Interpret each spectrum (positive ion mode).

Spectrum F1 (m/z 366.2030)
60.0451(54) "C2H6NO+", 70.0658(127) "C4H8N+", 72.0814(54) "C4H10N+", 76.9044(26), 84.0450(28), 84.0813(124) "C5H10N+", 86.0969(480) "C5H12N+", 87.0559(112) "C3H7N2O+", 110.0717(59) "C5H8N3+", 116.0705(71) "C5H10NO2+", 120.0809(242) "C8H10N+", 121.0092(23), 128.1072(51) "C7H14NO+", 129.1031(27), 130.0660(26), 130.0869(35), 138.0549(31), 165.0764(27), 166.0862(132) "C9H12NO2+", 173.1284(999) "C8H17N2O2+", 174.1321(38), 201.1232(168) "C9H17N2O3+", 207.1147(33), 223.1556(38), 251.1500(38), 311.2014(29), 312.2036(31), 323.9619(29)
Assignment: Tentatively Ser-Leu-Phe, CC(C)CC(NC(=O)C(N)CO)C(=O)NC(Cc1ccccc1)C(=O)O or a related isomer (C18H27N3O5, [M+H]+). Likely class: Polypeptides. It comes off at 3.0 min.
Chance of each structure for C18H27N3O5 [M+H]+: Ser-Leu-Phe, CC(C)CC(NC(=O)C(N)CO)C(=O)NC(Cc1ccccc1)C(=O)O, p=0.26; Ser-Ile-Phe, CCC(C)C(NC(=O)C(N)CO)C(=O)NC(Cc1ccccc1)C(=O)O, p=0.07; none of these, p=0.67

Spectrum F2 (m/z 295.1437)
55.0550(97) "C4H7+", 59.0498(23), 83.0497(58) "C5H7O+", 84.0815(30) "C5H10N+", 86.0968(19), 101.0601(137) "C5H9O2+", 120.0808(15), 136.0755(16), 195.0916(619) "C13H11N2+", 196.0953(42), 295.1436(999) "precursor"
Assignment: [M+H]+ of C18H18N2O2; best candidate, uncertain: 5-(2-phenylbenzimidazol-1-yl)pentanoic acid, O=C(O)CCCCn1c(-c2ccccc2)nc2ccccc21. It comes off at 3.0 min.
Chance of each structure for C18H18N2O2 [M+H]+: 5-(2-phenylbenzimidazol-1-yl)pentanoic acid, O=C(O)CCCCn1c(-c2ccccc2)nc2ccccc21, p=0.62; 5-(acridin-9-ylamino)pentanoic acid, O=C(O)CCCCNc1c2ccccc2nc2ccccc12, p=0.03; none of these, p=0.35

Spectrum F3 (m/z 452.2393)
56.0502(36), 70.0657(121) "C4H8N+", 72.0814(77) "C4H10N+", 84.0813(130) "C5H10N+", 86.0969(482) "C5H12N+", 100.0760(429) "C5H10NO+", 110.0715(34), 116.0709(70) "C5H10NO2+", 120.0808(65) "C8H10N+", 130.0863(28), 136.0757(49) "C8H10NO+", 146.0811(999) "C6H12NO3+", 147.0851(25), 156.0659(33), 173.0924(35), 187.1417(21), 213.1600(49) "C11H21N2O2+", 224.0896(22), 241.1546(60) "C12H21N2O3+", 259.1650(555) "C12H23N2O4+", 260.1678(35), 287.1605(70) "C13H23N2O5+"
Assignment: Ion C22H34N3O7+, likely [M+H]+ of C22H33N3O7; structure open. Likely class: Carboxylic acids and derivatives. It comes off at 3.0 min.

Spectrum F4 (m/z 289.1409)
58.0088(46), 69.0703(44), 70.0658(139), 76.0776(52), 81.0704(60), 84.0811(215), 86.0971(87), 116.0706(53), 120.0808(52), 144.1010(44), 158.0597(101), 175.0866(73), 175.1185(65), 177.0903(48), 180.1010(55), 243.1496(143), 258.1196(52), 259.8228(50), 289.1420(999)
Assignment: Low-mass fragments fit 120.0808 C8H10N+, 116.0706 C5H10NO2+, 86.0971 C5H12N+, 84.0811 C5H10N+, 81.0704 C6H9+, 70.0658 C4H8N+, 69.0703 C5H9+. It comes off at 3.0 min.

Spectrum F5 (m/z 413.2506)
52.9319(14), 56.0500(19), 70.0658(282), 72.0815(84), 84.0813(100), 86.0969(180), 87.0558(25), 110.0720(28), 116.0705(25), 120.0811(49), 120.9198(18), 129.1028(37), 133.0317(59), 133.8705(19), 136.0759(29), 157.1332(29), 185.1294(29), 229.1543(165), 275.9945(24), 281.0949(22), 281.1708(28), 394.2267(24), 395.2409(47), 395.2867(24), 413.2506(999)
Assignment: Losses from the precursor: H2O to 395.2409. Candidate ion formulas, none certain: C18H33N6O5+, score 0.62. The first would be C18H32N6O5 as [M+H]+. Assuming C18H33N6O5+: main product ions: 395.2409 C18H31N6O4+, 229.1543 C11H21N2O3+, 185.1294 C9H17N2O2+, 157.1332 C8H17N2O+, 136.0759 C8H10NO+, 129.1028 C6H13N2O+, 120.0811 C8H10N+, 116.0705 C5H10NO2+, 110.0720 C5H8N3+, 87.0558 C3H7N2O+, 86.0969 C5H12N+, 84.0813 C5H10N+, 72.0815 C4H10N+, 70.0658 C4H8N+, 56.0500 C3H6N+. It comes off at 3.0 min.

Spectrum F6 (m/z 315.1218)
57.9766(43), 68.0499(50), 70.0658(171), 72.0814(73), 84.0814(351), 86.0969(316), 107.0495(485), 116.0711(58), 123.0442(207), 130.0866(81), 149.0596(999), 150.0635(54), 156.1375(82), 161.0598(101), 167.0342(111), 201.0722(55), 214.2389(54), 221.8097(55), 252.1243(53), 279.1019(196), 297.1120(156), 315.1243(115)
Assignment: Losses from the precursor: H2O to 297.1120, 2 H2O to 279.1019. Low-mass fragments fit 130.0866 C6H12NO2+, 123.0442 C7H7O2+, 116.0711 C5H10NO2+, 107.0495 C7H7O+, 86.0969 C5H12N+, 84.0814 C5H10N+, 72.0814 C4H10N+, 70.0658 C4H8N+. It comes off at 3.0 min.

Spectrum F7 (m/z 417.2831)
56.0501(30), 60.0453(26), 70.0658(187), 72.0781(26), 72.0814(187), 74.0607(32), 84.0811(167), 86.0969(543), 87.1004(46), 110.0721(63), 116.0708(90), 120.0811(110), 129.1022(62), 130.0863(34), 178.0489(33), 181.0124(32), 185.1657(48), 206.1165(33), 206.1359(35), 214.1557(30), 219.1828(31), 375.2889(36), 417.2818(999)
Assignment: Low-mass fragments fit 130.0863 C6H12NO2+, 129.1022 C6H13N2O+, 120.0811 C8H10N+, 116.0708 C5H10NO2+, 86.0969 C5H12N+, 84.0811 C5H10N+, 74.0607 C3H8NO+, 72.0814 C4H10N+, 70.0658 C4H8N+, 56.0501 C3H6N+. It comes off at 3.0 min.

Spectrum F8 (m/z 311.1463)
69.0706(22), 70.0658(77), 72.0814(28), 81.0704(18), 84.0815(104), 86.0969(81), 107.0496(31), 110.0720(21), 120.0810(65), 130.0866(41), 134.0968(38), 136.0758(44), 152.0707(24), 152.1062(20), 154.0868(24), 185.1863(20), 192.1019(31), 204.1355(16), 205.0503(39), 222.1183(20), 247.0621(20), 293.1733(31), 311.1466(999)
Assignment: Low-mass fragments fit 152.0707 C8H10NO2+, 136.0758 C8H10NO+, 134.0968 C9H12N+, 130.0866 C6H12NO2+, 120.0810 C8H10N+, 107.0496 C7H7O+, 86.0969 C5H12N+, 84.0815 C5H10N+, 81.0704 C6H9+, 72.0814 C4H10N+, 70.0658 C4H8N+, 69.0706 C5H9+. It comes off at 3.0 min.

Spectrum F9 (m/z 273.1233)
84.0813(962) "C5H10N+", 85.0844(21), 162.0548(343) "C9H8NO2+", 273.1231(999) "precursor"
Assignment: Best ion formula, uncertain: C15H17N2O3+. It comes off at 3.0 min.

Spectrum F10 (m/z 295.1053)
55.0550(79) "C4H7+", 59.0499(34) "C3H7O+", 70.0660(46) "C4H8N+", 72.0814(66) "C4H10N+", 83.0498(40) "C5H7O+", 84.0814(98) "C5H10N+", 86.0969(62) "C5H12N+", 101.0601(143) "C5H9O2+", 120.0810(172) "C8H10N+", 125.1594(24), 128.8968(24), 129.1019(34), 130.0864(27) "C6H12NO2+", 136.0758(88) "C8H10NO+", 178.1227(43), 195.0917(496) "C13H11N2+", 196.0957(22), 206.1178(31), 276.1260(24), 295.1053(999) "precursor"
Assignment: Best ion formula, uncertain: C15H16N2NaO3+. This ion alone may not settle the call. It comes off at 3.0 min.

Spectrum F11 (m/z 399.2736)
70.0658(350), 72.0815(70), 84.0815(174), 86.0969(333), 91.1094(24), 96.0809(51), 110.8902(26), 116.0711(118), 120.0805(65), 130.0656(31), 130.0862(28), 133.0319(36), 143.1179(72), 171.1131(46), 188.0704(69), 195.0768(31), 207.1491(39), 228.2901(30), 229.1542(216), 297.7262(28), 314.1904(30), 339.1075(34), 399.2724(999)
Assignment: Low-mass fragments fit 171.1131 C8H15N2O2+, 143.1179 C7H15N2O+, 130.0862 C6H12NO2+, 130.0656 C9H8N+, 120.0805 C8H10N+, 116.0711 C5H10NO2+, 96.0809 C6H10N+, 86.0969 C5H12N+, 84.0815 C5H10N+, 72.0815 C4H10N+, 70.0658 C4H8N+. It comes off at 3.0 min.

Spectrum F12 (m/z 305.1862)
55.0549(84) "C4H7+", 69.0705(37), 70.0657(119) "C4H8N+", 72.0814(77) "C4H10N+", 83.0862(61) "C6H11+", 84.0815(307) "C5H10N+", 86.0968(105) "C5H12N+", 93.0703(67) "C7H9+", 95.0855(39), 107.0863(45) "C8H11+", 109.1015(71) "C8H13+", 116.0705(62) "C5H10NO2+", 120.0809(70) "C8H10N+", 123.0442(89) "C7H7O2+", 126.0916(77) "C7H12NO+", 138.0912(88) "C8H12NO+", 163.0753(54) "C10H11O2+", 166.1978(50), 173.1321(41) "C13H17+", 180.1020(999) "C10H14NO2+", 181.1054(96), 204.0117(66), 224.1149(159) "C11H16N2O3+•", 237.1233(100) "C12H17N2O3+", 238.9570(42), 251.1223(41), 259.1447(50) "C15H19N2O2+", 305.1826(90)
Assignment: Best ion formula, uncertain: C17H25N2O3+. A better scan would help confirm this. It comes off at 3.0 min.

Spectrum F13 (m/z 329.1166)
70.0657(40), 72.0814(108) "C4H10N+", 84.0813(74) "C5H10N+", 86.0970(99) "C5H12N+", 115.0215(34), 120.0808(27), 124.0757(39), 126.0552(82) "C6H8NO2+", 138.0551(38), 156.0477(49) "C7H10NOS+", 158.0628(31), 184.0426(999) "C8H10NO2S+", 185.0457(43), 212.0369(21), 283.1104(98) "C13H19N2O3S+", 311.1035(31), 329.1160(449) "precursor"
Assignment: Best ion formula, uncertain: C14H21N2O5S+. It comes off at 3.1 min.

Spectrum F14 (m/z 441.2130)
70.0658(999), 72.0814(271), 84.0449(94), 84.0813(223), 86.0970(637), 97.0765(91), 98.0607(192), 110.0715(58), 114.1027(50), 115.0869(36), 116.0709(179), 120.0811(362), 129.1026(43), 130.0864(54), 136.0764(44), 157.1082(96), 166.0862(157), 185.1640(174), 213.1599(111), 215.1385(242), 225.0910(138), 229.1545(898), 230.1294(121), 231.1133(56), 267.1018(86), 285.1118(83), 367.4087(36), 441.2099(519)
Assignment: Low-mass fragments fit 157.1082 C6H13N4O+, 130.0864 C6H12NO2+, 120.0811 C8H10N+, 116.0709 C5H10NO2+, 114.1027 C5H12N3+, 110.0715 C5H8N3+, 98.0607 C5H8NO+, 97.0765 C5H9N2+, 86.0970 C5H12N+, 84.0813 C5H10N+, 84.0449 C4H6NO+, 72.0814 C4H10N+, 70.0658 C4H8N+. Candidate ion formulas, none certain: C23H29N4O5+, score 0.39. It comes off at 3.1 min.

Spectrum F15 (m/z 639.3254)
70.0658(292) "C4H8N+", 72.0816(88) "C4H10N+", 74.0608(226) "C3H8NO+", 84.0449(86) "C4H6NO+", 84.0811(147) "C5H10N+", 86.0969(408) "C5H12N+", 110.0714(67) "C5H8N3+", 116.0708(498) "C5H10NO2+", 117.0736(64), 120.0811(214) "C8H10N+", 129.1012(72), 132.0655(123) "C5H10NO3+", 136.0757(97) "C8H10NO+", 187.1454(95), 218.1025(102) "C9H16NO5+", 229.1544(103) "C11H21N2O3+", 236.1131(999) "C9H18NO6+", 237.1175(73), 253.7354(78), 263.1385(266) "C14H19N2O3+", 312.9824(79), 326.2059(132), 349.1985(362) "C15H29N2O7+", 377.1919(293) "C16H29N2O8+", 438.2192(79), 468.9225(86), 542.0411(65), 542.3021(76)
Assignment: Ion C30H47N4O11+, likely [M+H]+ of C30H46N4O11; structure open. Likely class: Carboxylic acids and derivatives. It comes off at 3.1 min.
Chance of each structure for C30H46N4O11 [M+H]+: CCC(C)C(NC(=O)C(NCC(=O)C(O)C(O)C(O)CO)C(C)O)C(=O)NC(Cc1ccccc1)C(=O)N1CCCC1C(=O)O (in silico), p=0.12; CC(C)CC(NC(=O)C(NCC(=O)C(O)C(O)C(O)CO)C(C)O)C(=O)NC(Cc1ccccc1)C(=O)N1CCCC1C(=O)O (in silico), p=0.08; none of these, p=0.80

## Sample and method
Organism or sample type: Rattus norvegicus
Mass spectrometer: Q Exactive
Sample metadata: extract: methanol-water methanol-water (1:1); material: feces; treatment: prebiotic diet (GOS and polydextrose); strain: Sprague Dawley; method: C18 reverse phase, positive mode, Q Exactive; latitude and longitude as deposited: 42.06 N, 87.67 W; time: time point 1
Title: ONR Primary - Stool and Plasma
